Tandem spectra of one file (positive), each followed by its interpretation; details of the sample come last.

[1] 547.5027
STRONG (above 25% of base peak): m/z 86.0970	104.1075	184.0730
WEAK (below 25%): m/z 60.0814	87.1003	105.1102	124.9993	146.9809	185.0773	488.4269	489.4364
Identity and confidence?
Low-mass fragments fit 104.1075 C5H14NO+, 86.0970 C5H12N+, 60.0814 C3H10N+. Formula: undetermined. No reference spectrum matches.

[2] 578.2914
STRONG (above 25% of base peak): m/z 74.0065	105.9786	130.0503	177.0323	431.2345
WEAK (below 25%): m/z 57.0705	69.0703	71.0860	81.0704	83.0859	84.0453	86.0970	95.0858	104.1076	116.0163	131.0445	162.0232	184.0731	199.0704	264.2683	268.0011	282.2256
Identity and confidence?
Low-mass fragments fit 130.0503 C5H8NO3+, 104.1076 C5H14NO+, 95.0858 C7H11+, 86.0970 C5H12N+, 84.0453 C4H6NO+, 83.0859 C6H11+, 81.0704 C6H9+, 71.0860 C5H11+, 69.0703 C5H9+, 57.0705 C4H9+. Formula: undetermined. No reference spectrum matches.

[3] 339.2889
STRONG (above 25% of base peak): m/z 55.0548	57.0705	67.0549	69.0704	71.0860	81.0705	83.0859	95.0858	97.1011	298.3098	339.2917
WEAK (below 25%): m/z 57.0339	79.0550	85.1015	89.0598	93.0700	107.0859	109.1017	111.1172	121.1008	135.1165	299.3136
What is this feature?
Ion formula C21H39O3+; adduct and structure open. Likely class: Glycerolipids. Possibly formed in the source.
Peak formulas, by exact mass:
- m/z 55.0548 C4H7+
- m/z 57.0339 C3H5O+
- m/z 57.0705 C4H9+
- m/z 67.0549 C5H7+
- m/z 69.0704 C5H9+
- m/z 71.0860 C5H11+
- m/z 79.0550 C6H7+
- m/z 81.0705 C6H9+
- m/z 83.0859 C6H11+
- m/z 85.1015 C6H13+
- m/z 93.0700 C7H9+
- m/z 95.0858 C7H11+
- m/z 97.1011 C7H13+
- m/z 107.0859 C8H11+
- m/z 109.1017 C8H13+
- m/z 111.1172 C8H15+
- m/z 121.1008 C9H13+
- m/z 135.1165 C10H15+
- m/z 339.2917 precursor

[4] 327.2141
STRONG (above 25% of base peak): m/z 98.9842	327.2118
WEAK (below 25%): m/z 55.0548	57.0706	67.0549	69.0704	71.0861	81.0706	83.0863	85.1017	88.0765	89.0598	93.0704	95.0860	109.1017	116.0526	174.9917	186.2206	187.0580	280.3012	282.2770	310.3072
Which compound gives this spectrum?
Low-mass fragments fit 109.1017 C8H13+, 95.0860 C7H11+, 93.0704 C7H9+, 89.0598 C4H9O2+, 88.0765 C4H10NO+, 85.1017 C6H13+, 83.0863 C6H11+, 81.0706 C6H9+, 71.0861 C5H11+, 69.0704 C5H9+, 67.0549 C5H7+, 57.0706 C4H9+, 55.0548 C4H7+. Formula candidates: C16H32NaO5+, score 0.11. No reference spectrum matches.

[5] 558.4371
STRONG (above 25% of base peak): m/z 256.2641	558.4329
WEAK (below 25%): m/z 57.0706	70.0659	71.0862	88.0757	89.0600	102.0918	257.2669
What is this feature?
Formula candidates: C31H60NO7+, score 0.54. Under C31H60NO7+: peaks explained: 256.2641 C16H34NO+, 102.0918 C5H12NO+, 88.0757 C4H10NO+, 71.0862 C5H11+, 70.0659 C4H8N+, 57.0706 C4H9+. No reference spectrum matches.

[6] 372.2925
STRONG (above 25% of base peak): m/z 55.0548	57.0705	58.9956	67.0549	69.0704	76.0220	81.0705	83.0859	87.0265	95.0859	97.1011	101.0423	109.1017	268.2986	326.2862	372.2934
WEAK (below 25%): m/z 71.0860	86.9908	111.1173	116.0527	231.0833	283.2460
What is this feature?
Likely formula C21H41NO2S ([M+H]+, ion C21H42NO2S+). Likely class: Carboxylic acids and derivatives.
Peak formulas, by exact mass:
- m/z 55.0548 C4H7+
- m/z 57.0705 C4H9+
- m/z 58.9956 C2H3S+
- m/z 67.0549 C5H7+
- m/z 69.0704 C5H9+
- m/z 71.0860 C5H11+
- m/z 76.0220 C2H6NS+
- m/z 81.0705 C6H9+
- m/z 83.0859 C6H11+
- m/z 86.9908 C3H3OS+
- m/z 87.0265 C4H7S+
- m/z 95.0859 C7H11+
- m/z 97.1011 C7H13+
- m/z 101.0423 C5H9S+
- m/z 109.1017 C8H13+
- m/z 111.1173 C8H15+
- m/z 116.0527 C5H10NS+
- m/z 283.2460 C18H35S+
- m/z 372.2934 precursor
Candidates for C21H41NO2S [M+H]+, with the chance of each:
- 0.20 CCCCCCCCCCCCCCCCCC1NC(C(=O)O)CS1 (in silico)
- 0.80 other

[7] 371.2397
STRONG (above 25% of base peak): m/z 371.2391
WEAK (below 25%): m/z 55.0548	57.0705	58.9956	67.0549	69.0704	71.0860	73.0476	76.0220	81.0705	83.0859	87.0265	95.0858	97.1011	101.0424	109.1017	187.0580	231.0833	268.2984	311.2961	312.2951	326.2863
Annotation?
Low-mass fragments fit 109.1017 C8H13+, 97.1011 C7H13+, 95.0858 C7H11+, 83.0859 C6H11+, 81.0705 C6H9+, 71.0860 C5H11+, 69.0704 C5H9+, 67.0549 C5H7+, 57.0705 C4H9+, 55.0548 C4H7+. Formula: undetermined. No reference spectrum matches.

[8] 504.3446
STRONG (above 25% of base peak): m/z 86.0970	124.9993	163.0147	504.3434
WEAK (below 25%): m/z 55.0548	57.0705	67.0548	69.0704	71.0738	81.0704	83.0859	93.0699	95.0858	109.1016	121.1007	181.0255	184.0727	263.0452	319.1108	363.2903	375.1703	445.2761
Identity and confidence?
Tentative composition C26H51NO6P+. Likely class: Glycerophospholipids.
Peak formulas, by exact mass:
- m/z 55.0548 C4H7+
- m/z 57.0705 C4H9+
- m/z 67.0548 C5H7+
- m/z 69.0704 C5H9+
- m/z 81.0704 C6H9+
- m/z 83.0859 C6H11+
- m/z 86.0970 C5H12N+
- m/z 93.0699 C7H9+
- m/z 95.0858 C7H11+
- m/z 504.3434 precursor

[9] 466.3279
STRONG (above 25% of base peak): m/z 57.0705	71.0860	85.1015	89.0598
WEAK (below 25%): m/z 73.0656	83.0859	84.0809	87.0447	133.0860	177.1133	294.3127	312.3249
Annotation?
Ion formula C23H49NO6P+; adduct and structure open. Likely class: Glycerophospholipids. This scan alone may not settle the call.
Peak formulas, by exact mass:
- m/z 57.0705 C4H9+
- m/z 71.0860 C5H11+
- m/z 73.0656 C4H9O+
- m/z 83.0859 C6H11+
- m/z 85.1015 C6H13+
- m/z 87.0447 C4H7O2+

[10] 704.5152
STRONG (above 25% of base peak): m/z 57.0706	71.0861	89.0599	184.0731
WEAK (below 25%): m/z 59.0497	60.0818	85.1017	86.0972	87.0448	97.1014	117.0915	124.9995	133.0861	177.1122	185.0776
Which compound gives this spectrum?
Low-mass fragments fit 133.0861 C6H13O3+, 89.0599 C4H9O2+, 87.0448 C4H7O2+, 86.0972 C5H12N+, 85.1017 C6H13+, 71.0861 C5H11+, 59.0497 C3H7O+, 57.0706 C4H9+. Formula: undetermined. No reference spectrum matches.

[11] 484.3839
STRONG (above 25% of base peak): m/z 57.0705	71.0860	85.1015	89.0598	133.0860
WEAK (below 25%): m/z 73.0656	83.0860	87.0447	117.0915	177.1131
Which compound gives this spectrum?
[M+NH4]+ of C24H50O8; a weak lead is CCCCCCCCCCOCCOCCOCCOCCOCCOCCOCCO or something close to it. Likely class: Organooxygen compounds.
Peak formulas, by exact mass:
- m/z 57.0705 C4H9+
- m/z 71.0860 C5H11+
- m/z 73.0656 C4H9O+
- m/z 85.1015 C6H13+
- m/z 87.0447 C4H7O2+
- m/z 89.0598 C4H9O2+
- m/z 133.0860 C6H13O3+
- m/z 177.1131 C8H17O4+
Candidates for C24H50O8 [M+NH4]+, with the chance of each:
- 0.67 CCCCCCCCCCOCCOCCOCCOCCOCCOCCOCCO
- 0.33 other

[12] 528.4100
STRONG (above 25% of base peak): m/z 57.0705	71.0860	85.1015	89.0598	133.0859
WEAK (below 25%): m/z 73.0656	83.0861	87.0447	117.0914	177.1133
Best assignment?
Likely CCCCCCCCCCOCCOCCOCCOCCOCCOCCOCCOCCO or a close isomer (C26H54O9, [M+NH4]+). Likely class: Organooxygen compounds.
Peak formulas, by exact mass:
- m/z 57.0705 C4H9+
- m/z 71.0860 C5H11+
- m/z 73.0656 C4H9O+
- m/z 85.1015 C6H13+
- m/z 87.0447 C4H7O2+
- m/z 89.0598 C4H9O2+
- m/z 117.0914 C6H13O2+
- m/z 133.0859 C6H13O3+
- m/z 177.1133 C8H17O4+
Candidates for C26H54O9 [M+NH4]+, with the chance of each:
- 0.71 CCCCCCCCCCOCCOCCOCCOCCOCCOCCOCCOCCO
- 0.29 other

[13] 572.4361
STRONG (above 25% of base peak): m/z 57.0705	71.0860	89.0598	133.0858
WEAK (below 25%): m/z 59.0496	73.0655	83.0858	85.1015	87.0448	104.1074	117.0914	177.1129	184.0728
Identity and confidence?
[M+NH4]+ of C28H58O10; a weak lead is CCCCCCCCCCOCCOCCOCCOCCOCCOCCOCCOCCOCCO or something close to it. Likely class: Organooxygen compounds.
Peak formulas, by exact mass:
- m/z 57.0705 C4H9+
- m/z 59.0496 C3H7O+
- m/z 71.0860 C5H11+
- m/z 73.0655 C4H9O+
- m/z 85.1015 C6H13+
- m/z 87.0448 C4H7O2+
- m/z 89.0598 C4H9O2+
- m/z 117.0914 C6H13O2+
- m/z 133.0858 C6H13O3+
- m/z 177.1129 C8H17O4+
Candidates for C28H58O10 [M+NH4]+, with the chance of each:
- 0.53 CCCCCCCCCCOCCOCCOCCOCCOCCOCCOCCOCCOCCO
- 0.04 CC(C)CCCCCCCOCCOCCOCCOCCOCCOCCOCCOCCOCCO
- 0.43 other

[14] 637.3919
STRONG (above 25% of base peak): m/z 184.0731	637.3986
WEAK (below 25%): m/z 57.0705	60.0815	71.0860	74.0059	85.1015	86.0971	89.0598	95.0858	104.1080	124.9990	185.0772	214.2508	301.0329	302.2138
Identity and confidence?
Low-mass fragments fit 104.1080 C5H14NO+, 86.0971 C5H12N+, 71.0860 C5H11+, 57.0705 C4H9+. Formula: undetermined. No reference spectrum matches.

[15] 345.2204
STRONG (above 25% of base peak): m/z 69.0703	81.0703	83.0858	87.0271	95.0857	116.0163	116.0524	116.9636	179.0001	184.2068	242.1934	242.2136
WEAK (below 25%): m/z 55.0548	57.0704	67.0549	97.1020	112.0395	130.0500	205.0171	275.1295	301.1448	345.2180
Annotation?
Tentative composition C17H33N2O3S+.
Peak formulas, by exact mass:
- m/z 55.0548 C4H7+
- m/z 57.0704 C4H9+
- m/z 67.0549 C5H7+
- m/z 69.0703 C5H9+
- m/z 81.0703 C6H9+
- m/z 83.0858 C6H11+
- m/z 87.0271 C4H7S+
- m/z 95.0857 C7H11+
- m/z 97.1020 C7H13+
- m/z 112.0395 C5H6NO2+
- m/z 116.0163 C4H6NOS+
- m/z 116.0524 C5H10NS+
- m/z 116.9636 C3HO3S+
- m/z 130.0500 C5H8NO3+
- m/z 184.2068 C12H26N+
- m/z 345.2180 precursor

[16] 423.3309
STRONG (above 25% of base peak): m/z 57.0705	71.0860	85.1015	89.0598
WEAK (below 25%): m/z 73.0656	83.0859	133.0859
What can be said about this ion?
[M+H]+ of C22H46O7; a weak lead is CCCCCCCCCCOCCOCCOCCOCCOCCOCCO or something close to it. Likely class: Organooxygen compounds.
Peak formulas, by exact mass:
- m/z 57.0705 C4H9+
- m/z 71.0860 C5H11+
- m/z 73.0656 C4H9O+
- m/z 85.1015 C6H13+
- m/z 89.0598 C4H9O2+
- m/z 133.0859 C6H13O3+
Candidates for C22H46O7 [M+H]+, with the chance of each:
- 0.60 CCCCCCCCCCOCCOCCOCCOCCOCCOCCO
- 0.40 other

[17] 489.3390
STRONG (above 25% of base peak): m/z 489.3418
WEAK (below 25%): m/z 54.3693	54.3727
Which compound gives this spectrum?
Ion formula C24H50NaO8+; adduct and structure open. This ion alone may not settle the call.

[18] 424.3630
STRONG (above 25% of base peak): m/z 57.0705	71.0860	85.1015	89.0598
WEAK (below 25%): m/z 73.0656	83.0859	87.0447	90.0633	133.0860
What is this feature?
[M+NH4]+ of C22H46O6; a weak lead is Laureth-5, CCCCCCCCCCCCOCCOCCOCCOCCOCCO or something close to it. Likely class: Organooxygen compounds.
Peak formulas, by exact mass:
- m/z 57.0705 C4H9+
- m/z 71.0860 C5H11+
- m/z 73.0656 C4H9O+
- m/z 85.1015 C6H13+
Candidates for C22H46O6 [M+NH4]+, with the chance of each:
- 0.67 Laureth-5, CCCCCCCCCCCCOCCOCCOCCOCCOCCO
- 0.07 CCCCCC(C)CCCCCOCCOCCOCCOCCOCCO
- 0.06 CCCCCCCCC(C)CCOCCOCCOCCOCCOCCO
- 0.03 CCCCCCC(C)CCCCOCCOCCOCCOCCOCCO
- 0.17 other

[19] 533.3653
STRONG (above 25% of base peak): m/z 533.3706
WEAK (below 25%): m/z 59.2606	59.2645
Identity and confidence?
Ion formula C26H54NaO9+; adduct and structure open. This ion alone may not settle the call.

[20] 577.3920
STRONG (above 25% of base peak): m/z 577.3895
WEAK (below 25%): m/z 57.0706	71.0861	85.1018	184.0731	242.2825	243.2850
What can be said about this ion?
Low-mass fragments fit 85.1018 C6H13+, 71.0861 C5H11+, 57.0706 C4H9+. Formula: undetermined. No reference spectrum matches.

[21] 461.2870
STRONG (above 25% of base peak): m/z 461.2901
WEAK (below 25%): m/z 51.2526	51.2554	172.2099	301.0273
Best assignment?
Ion formula C22H46KO7+; adduct and structure open. This ion alone may not settle the call.

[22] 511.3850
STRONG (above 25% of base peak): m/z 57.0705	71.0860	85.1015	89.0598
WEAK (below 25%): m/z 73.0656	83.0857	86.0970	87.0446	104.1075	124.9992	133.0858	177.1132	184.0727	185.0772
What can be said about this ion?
[M+H]+ of C26H54O9; a weak lead is CCCCCCCCCCOCCOCCOCCOCCOCCOCCOCCOCCO or something close to it. Likely class: Organooxygen compounds.
Peak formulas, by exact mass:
- m/z 57.0705 C4H9+
- m/z 71.0860 C5H11+
- m/z 73.0656 C4H9O+
- m/z 83.0857 C6H11+
- m/z 85.1015 C6H13+
- m/z 87.0446 C4H7O2+
- m/z 89.0598 C4H9O2+
- m/z 133.0858 C6H13O3+
Candidates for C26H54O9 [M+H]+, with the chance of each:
- 0.60 CCCCCCCCCCOCCOCCOCCOCCOCCOCCOCCOCCO
- 0.40 other

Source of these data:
Species named by the depositors: Rattus norvegicus
Acquired on: Thermo Q Exactive HF-X Orbitrap
Method: positive ion mode, reversed phase HSS T3
This injection: material: Rat H9C2 cell line; chromatography: Reversed phase; ACQUITY UPLC HSS T3 (100 x 2.1mm,1.8um)
Study: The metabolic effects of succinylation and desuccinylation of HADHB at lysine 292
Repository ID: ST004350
